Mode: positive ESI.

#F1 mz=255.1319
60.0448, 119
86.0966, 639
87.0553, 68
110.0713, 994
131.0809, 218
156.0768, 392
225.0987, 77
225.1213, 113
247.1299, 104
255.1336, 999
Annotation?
Mass differences fit CH2O to 225.1213. Low-mass fragments fit 110.0713 C5H8N3+, 87.0553 C3H7N2O+, 86.0966 C5H12N+, 60.0448 C2H6NO+. RT = 1.7 min

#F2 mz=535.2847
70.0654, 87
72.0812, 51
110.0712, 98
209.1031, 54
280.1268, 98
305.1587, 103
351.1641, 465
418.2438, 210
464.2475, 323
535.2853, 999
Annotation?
Ion formula probably C23H40N6NaO7+. Another ion of the same compound would help confirm this. RT = 2.2 min.
Annotated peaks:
  70.0654: C4H8N+
  72.0812: C4H10N+
  110.0712: C5H8N3+
  209.1031: C9H13N4O2+
  280.1268: C11H19N3NaO4+
  351.1641: C14H24N4NaO5+
  464.2475: C20H35N5NaO6+ (C3H5NO lost)
  535.2853: C23H40N6NaO7+ (precursor)

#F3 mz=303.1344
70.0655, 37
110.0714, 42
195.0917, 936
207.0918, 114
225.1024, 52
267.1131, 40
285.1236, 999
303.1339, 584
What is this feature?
[M+H]+ of C16H18N2O4; best candidate, uncertain: Aspergillspin B, OCC(O)C(O)CC(O)c1nccc2c1[nH]c1ccccc12. Likely class: Harmala alkaloids. RT = 2.0 min.
Candidates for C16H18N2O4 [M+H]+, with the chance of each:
  Aspergillspin B, OCC(O)C(O)CC(O)c1nccc2c1[nH]c1ccccc12, p=61%
  not listed, p=39%
Annotated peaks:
  195.0917: C13H11N2+
  207.0918: C14H11N2+ (C2H8O4 lost)
  225.1024: C14H13N2O+ (C2H6O3 lost)
  285.1236: C16H17N2O3+ (H2O lost)
  303.1339: C16H19N2O4+ (precursor)

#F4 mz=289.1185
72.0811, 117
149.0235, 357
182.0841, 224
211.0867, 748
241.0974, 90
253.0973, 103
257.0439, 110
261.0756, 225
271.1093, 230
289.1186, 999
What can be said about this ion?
C15H17N2O4+; most likely C15H16N2O4 as [M+H]+. No structure assigned. RT = 1.8 min.
Candidates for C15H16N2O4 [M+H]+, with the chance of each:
  OCC(O)C(O)C(O)c1nccc2c1[nH]c1ccccc12 (in silico), p=13%
  Apaziquone, Cn1c(C=CCO)c(CO)c2c1C(=O)C=C(N1CC1)C2=O, p=10%
  OCC1OC(c2cccc(-c3ccccn3)n2)C(O)C1O, p=4%
  not listed, p=73%
Annotated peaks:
  72.0811: C4H10N+
  149.0235: C8H5O3+
  182.0841: C12H10N2+•
  211.0867: C13H11N2O+ (C2H6O3 lost)
  241.0974: C14H13N2O2+ (CH4O2 lost)
  253.0973: C15H13N2O2+ (2 H2O lost)
  289.1186: C15H17N2O4+ (precursor)

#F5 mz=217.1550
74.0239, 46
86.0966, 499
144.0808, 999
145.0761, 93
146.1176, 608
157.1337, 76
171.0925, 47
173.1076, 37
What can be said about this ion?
C10H21N2O3+; most likely C10H20N2O3 as [M+H]+. No structure assigned. Likely class: Carboxylic acids and derivatives. RT = 2.0 min.
Annotated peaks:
  74.0239: C2H4NO2+
  86.0966: C5H12N+
  146.1176: C7H16NO2+ (C3H5NO lost)
  157.1337: C8H17N2O+ (C2H4O2 lost)

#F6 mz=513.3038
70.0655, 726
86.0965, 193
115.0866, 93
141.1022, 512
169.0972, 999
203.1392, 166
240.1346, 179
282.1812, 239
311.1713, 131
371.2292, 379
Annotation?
Ion formula probably C23H41N6O7+. RT = 2.2 min.
Annotated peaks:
  70.0655: C4H8N+
  86.0965: C5H12N+
  115.0866: C5H11N2O+
  141.1022: C7H13N2O+
  169.0972: C8H13N2O2+
  203.1392: C9H19N2O3+
  240.1346: C11H18N3O3+
  282.1812: C14H24N3O3+
  311.1713: C14H23N4O4+
  371.2292: C17H31N4O5+

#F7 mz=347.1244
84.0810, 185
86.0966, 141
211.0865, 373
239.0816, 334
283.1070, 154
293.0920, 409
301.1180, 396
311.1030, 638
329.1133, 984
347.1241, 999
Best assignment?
Ion formula probably C17H19N2O6+. RT = 2.2 min.
Candidates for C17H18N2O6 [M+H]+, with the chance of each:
  O=C(O)c1cc2c([nH]c3ccccc32)c(C(O)CC(O)C(O)CO)n1 (in silico), p=11%
  not listed, p=89%
Annotated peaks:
  84.0810: C5H10N+
  86.0966: C5H12N+
  211.0865: C13H11N2O+
  239.0816: C14H11N2O2+
  283.1070: C16H15N2O3+ (CH2O2 + H2O lost)
  293.0920: C17H13N2O3+ (3 H2O lost)
  301.1180: C16H17N2O4+ (CH2O2 lost)
  311.1030: C17H15N2O4+ (2 H2O lost)
  329.1133: C17H17N2O5+ (H2O lost)
  347.1241: C17H19N2O6+ (precursor)

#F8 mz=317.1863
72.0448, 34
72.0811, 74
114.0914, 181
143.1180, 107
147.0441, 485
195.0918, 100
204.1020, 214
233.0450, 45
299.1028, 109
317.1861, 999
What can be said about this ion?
Ion formula probably C18H25N2O3+. Another ion of the same compound would help confirm this. RT = 2.3 min.
Annotated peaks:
  72.0448: C3H6NO+
  72.0811: C4H10N+
  114.0914: C6H12NO+
  143.1180: C7H15N2O+
  147.0441: C9H7O2+
  204.1020: C12H14NO2+
  317.1861: C18H25N2O3+ (precursor)

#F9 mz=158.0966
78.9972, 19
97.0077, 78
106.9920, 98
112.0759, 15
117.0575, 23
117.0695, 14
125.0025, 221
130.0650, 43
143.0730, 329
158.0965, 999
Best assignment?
Ion formula C11H12N+; adduct and structure open. May be an in-source fragment. RT = 1.9 min

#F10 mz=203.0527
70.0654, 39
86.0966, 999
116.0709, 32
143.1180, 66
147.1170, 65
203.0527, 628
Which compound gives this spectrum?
Unassigned. RT = 1.8 min

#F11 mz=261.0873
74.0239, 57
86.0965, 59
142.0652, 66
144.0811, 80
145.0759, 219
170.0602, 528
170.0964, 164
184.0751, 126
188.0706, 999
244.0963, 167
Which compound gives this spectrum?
[M+H]+ of C13H12N2O4; best candidate, uncertain: O=C(O)C1Cc2c([nH]c3ccccc23)C(C(=O)O)N1. RT = 1.9 min.
Candidates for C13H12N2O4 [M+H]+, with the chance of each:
  O=C(O)C1Cc2c([nH]c3ccccc23)C(C(=O)O)N1, p=53%
  O=CC(=O)NC(Cc1c[nH]c2ccccc12)C(=O)O (in silico), p=3%
  not listed, p=44%
Annotated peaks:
  74.0239: C2H4NO2+
  142.0652: C10H8N+
  144.0811: C10H10N+
  145.0759: C9H9N2+
  170.0602: C11H8NO+ (C2H5NO3 lost)
  170.0964: C12H12N+ (CHNO4 lost)
  184.0751: C12H10NO+ (CH3NO3 lost)
  188.0706: C11H10NO2+ (C2H3NO2 lost)

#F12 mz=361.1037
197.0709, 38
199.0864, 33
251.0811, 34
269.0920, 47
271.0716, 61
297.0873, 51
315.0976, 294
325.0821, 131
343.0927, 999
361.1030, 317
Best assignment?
Ranked ion formulas (unconfirmed): C17H17N2O7+ (score 0.76, explains 94%). If right, neutral C17H16N2O7, [M+H]+. Under C17H17N2O7+: fragments: 343.0927 C17H15N2O6+, 325.0821 C17H13N2O5+, 315.0976 C16H15N2O5+, 297.0873 C16H13N2O4+, 271.0716 C14H11N2O4+, 269.0920 C15H13N2O3+. Mass differences fit H2O to 343.0927, 2 H2O to 325.0821, CH2O2 to 315.0976. RT = 2.3 min

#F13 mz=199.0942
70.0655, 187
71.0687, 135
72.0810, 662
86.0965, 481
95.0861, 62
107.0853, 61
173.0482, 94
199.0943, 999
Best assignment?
Low-mass fragments fit 70.0655 C4H8N+. RT = 1.7 min

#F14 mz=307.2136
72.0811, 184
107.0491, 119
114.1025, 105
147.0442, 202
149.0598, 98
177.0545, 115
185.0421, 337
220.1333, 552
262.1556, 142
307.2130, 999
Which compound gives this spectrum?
Mass differences fit C2H7N to 262.1556. Low-mass fragments fit 114.1025 C5H12N3+, 107.0491 C7H7O+, 72.0811 C4H10N+. RT = 2.0 min

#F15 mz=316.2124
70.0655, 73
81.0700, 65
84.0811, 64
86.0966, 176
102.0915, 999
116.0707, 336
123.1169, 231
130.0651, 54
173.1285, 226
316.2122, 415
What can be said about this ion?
C16H30NO5+; most likely C16H29NO5 as [M+H]+. No structure assigned. This scan alone may not settle the call. RT = 2.0 min.
Annotated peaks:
  70.0655: C4H8N+
  81.0700: C6H9+
  84.0811: C5H10N+
  86.0966: C5H12N+
  102.0915: C5H12NO+
  116.0707: C5H10NO2+
  123.1169: C9H15+
  130.0651: C9H8N+
  316.2122: C16H30NO5+ (precursor)

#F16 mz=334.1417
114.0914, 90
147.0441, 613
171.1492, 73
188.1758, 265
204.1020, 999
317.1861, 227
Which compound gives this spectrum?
Low-mass fragments fit 171.1492 C9H19N2O+, 114.0914 C6H12NO+. RT = 2.3 min

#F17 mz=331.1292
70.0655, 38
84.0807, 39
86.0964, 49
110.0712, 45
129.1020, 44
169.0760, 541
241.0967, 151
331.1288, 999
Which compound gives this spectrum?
Ranked ion formulas (unconfirmed): C17H19N2O5+ (score 0.88, explains 77%). If right, neutral C17H18N2O5, [M+H]+. Under C17H19N2O5+: main product ions: 241.0967 C14H13N2O2+, 169.0760 C11H9N2+, 129.1020 C6H13N2O+, 86.0964 C5H12N+, 84.0807 C5H10N+, 70.0655 C4H8N+. Mass differences fit C6H10O5 to 169.0760. RT = 1.9 min

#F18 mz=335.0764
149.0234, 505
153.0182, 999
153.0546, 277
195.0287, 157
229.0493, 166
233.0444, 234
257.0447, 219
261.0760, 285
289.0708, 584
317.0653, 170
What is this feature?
Tentatively Hovenitin II, COc1cc(C2Oc3cc(O)cc(O)c3C(=O)C2O)cc(O)c1O or a related isomer (C16H14O8, [M+H]+). Likely class: Flavonoids. RT = 1.7 min.
Candidates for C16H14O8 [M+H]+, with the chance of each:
  Hovenitin II, COc1cc(C2Oc3cc(O)cc(O)c3C(=O)C2O)cc(O)c1O, p=5%
  COc1c(O)cc(C2Oc3cc(O)cc(O)c3C(=O)C2O)cc1O, p=5%
  COc1c(O)cc(CC2(O)Oc3cc(O)cc(O)c3C2=O)cc1O, p=4%
  not listed, p=86%
Annotated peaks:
  149.0234: C8H5O3+
  153.0182: C7H5O4+
  153.0546: C8H9O3+
  195.0287: C9H7O5+
  229.0493: C13H9O4+
  233.0444: C12H9O5+
  257.0447: C14H9O5+ (C2H6O3 lost)
  261.0760: C14H13O5+ (C2H2O3 lost)
  289.0708: C15H13O6+ (CH2O2 lost)
  317.0653: C16H13O7+ (H2O lost)

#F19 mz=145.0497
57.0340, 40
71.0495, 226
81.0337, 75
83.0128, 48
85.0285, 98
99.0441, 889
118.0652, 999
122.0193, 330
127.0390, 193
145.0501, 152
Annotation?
Ion formula C6H9O4+; adduct and structure open. RT = 1.8 min

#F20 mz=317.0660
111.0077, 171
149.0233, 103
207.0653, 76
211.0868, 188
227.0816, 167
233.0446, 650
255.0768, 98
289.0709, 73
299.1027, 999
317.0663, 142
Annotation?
Ion formula probably C16H13O7+. RT = 1.8 min

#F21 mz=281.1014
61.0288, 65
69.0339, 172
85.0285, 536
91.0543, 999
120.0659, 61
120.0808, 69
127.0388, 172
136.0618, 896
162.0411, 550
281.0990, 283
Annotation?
Ion formula C14H17O6+; adduct and structure open. This scan alone may not settle the call. RT = 1.9 min.
Annotated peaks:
  61.0288: C2H5O2+
  69.0339: C4H5O+
  85.0285: C4H5O2+
  91.0543: C7H7+
  127.0388: C6H7O3+
  281.0990: C14H17O6+ (precursor)

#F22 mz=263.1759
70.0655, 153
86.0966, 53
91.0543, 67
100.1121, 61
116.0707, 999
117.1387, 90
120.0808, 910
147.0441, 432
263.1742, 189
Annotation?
Ion formula probably C15H23N2O2+. RT = 2.2 min.
Annotated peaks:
  70.0655: C4H8N+
  86.0966: C5H12N+
  91.0543: C7H7+
  100.1121: C6H14N+
  116.0707: C5H10NO2+
  117.1387: C6H17N2+
  120.0808: C8H10N+
  147.0441: C9H7O2+
  263.1742: C15H23N2O2+ (precursor)

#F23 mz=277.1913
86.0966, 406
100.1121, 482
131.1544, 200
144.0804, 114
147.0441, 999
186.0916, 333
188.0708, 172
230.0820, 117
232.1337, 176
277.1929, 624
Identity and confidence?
Ranked ion formulas (unconfirmed): C16H25N2O2+ (score 0.53, explains 57%). If right, neutral C16H24N2O2, [M+H]+. Under C16H25N2O2+: peaks explained: 232.1337 C14H18NO2+, 147.0441 C9H7O2+, 144.0804 C10H10N+, 131.1544 C7H19N2+, 100.1121 C6H14N+, 86.0966 C5H12N+. Mass differences fit C2H7N to 232.1337. RT = 1.8 min

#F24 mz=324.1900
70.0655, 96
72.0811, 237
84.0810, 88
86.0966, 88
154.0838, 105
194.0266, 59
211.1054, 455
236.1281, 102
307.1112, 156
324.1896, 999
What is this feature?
C14H27N3NaO4+; most likely C14H27N3O4 as [M+Na]+. No structure assigned. RT = 2.1 min.
Annotated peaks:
  70.0655: C4H8N+
  72.0811: C4H10N+
  84.0810: C5H10N+
  86.0966: C5H12N+
  154.0838: C6H13NNaO2+
  211.1054: C8H16N2NaO3+
  236.1281: C13H18NO3+ (CH9N2NaO lost)
  324.1896: C14H27N3NaO4+ (precursor)

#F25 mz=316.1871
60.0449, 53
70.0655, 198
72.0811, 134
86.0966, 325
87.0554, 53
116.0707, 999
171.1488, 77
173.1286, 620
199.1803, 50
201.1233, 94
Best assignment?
C14H26N3O5+; most likely C14H25N3O5 as [M+H]+. No structure assigned. Likely class: Carboxylic acids and derivatives. RT = 1.8 min.
Candidates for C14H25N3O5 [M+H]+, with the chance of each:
  Ser-Ile-Pro, CCC(C)C(NC(=O)C(N)CO)C(=O)N1CCCC1C(=O)O, p=22%
  Ser-Leu-Pro, CC(C)CC(NC(=O)C(N)CO)C(=O)N1CCCC1C(=O)O, p=17%
  not listed, p=61%
Annotated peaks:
  60.0449: C2H6NO+
  70.0655: C4H8N+
  72.0811: C4H10N+
  86.0966: C5H12N+
  87.0554: C3H7N2O+
  116.0707: C5H10NO2+
  171.1488: C9H19N2O+
  173.1286: C8H17N2O2+
  199.1803: C11H23N2O+
  201.1233: C9H17N2O3+

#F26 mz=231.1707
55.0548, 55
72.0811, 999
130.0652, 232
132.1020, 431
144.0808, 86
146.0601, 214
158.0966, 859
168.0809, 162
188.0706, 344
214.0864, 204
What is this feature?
C11H23N2O3+; most likely C11H22N2O3 as [M+H]+. No structure assigned. Some main peaks are unassigned, so the spectrum may be mixed. RT = 2.0 min

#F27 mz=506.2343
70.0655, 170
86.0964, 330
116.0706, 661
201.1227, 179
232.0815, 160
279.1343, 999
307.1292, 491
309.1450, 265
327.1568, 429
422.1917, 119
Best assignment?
C21H36N3O11+; most likely C21H35N3O11 as [M+H]+. No structure assigned. Likely class: Carboxylic acids and derivatives. RT = 1.9 min.
Candidates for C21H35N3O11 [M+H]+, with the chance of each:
  CC(C)CC(NC(=O)C(CC(=O)O)NCC(=O)C(O)C(O)C(O)CO)C(=O)N1CCCC1C(=O)O (in silico), p=8%
  CCC(C)C(NC(=O)C(CC(=O)O)NCC(=O)C(O)C(O)C(O)CO)C(=O)N1CCCC1C(=O)O (in silico), p=4%
  not listed, p=88%
Annotated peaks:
  70.0655: C4H8N+
  86.0964: C5H12N+
  116.0706: C5H10NO2+
  201.1227: C9H17N2O3+
  232.0815: C9H14NO6+
  279.1343: C14H19N2O4+
  309.1450: C15H21N2O5+
  327.1568: C18H21N3O3+•
  422.1917: C20H28N3O7+ (CH8O4 lost)

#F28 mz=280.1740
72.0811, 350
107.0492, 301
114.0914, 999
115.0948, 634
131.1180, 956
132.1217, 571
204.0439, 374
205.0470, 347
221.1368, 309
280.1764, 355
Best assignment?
Ion formula probably C15H23N2O3+. What was isolated is the M+1 isotope of that ion. RT = 2.4 min

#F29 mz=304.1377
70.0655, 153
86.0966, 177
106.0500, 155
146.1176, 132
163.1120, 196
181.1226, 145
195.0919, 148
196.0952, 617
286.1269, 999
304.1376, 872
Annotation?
Mass differences fit H2O to 286.1269. Low-mass fragments fit 163.1120 C11H15O+, 146.1176 C7H16NO2+, 106.0500 C3H8NO3+, 86.0966 C5H12N+, 70.0655 C4H8N+. RT = 2.2 min

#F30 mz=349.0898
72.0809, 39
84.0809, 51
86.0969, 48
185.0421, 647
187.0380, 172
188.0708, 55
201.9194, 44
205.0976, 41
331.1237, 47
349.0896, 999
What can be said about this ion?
Mass differences fit C6H10O5 to 187.0380. Low-mass fragments fit 86.0969 C5H12N+, 84.0809 C5H10N+, 72.0809 C4H10N+. RT = 1.8 min

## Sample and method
Source given for the study: environmental samples
Mass spectrometer: Q Exactive
Study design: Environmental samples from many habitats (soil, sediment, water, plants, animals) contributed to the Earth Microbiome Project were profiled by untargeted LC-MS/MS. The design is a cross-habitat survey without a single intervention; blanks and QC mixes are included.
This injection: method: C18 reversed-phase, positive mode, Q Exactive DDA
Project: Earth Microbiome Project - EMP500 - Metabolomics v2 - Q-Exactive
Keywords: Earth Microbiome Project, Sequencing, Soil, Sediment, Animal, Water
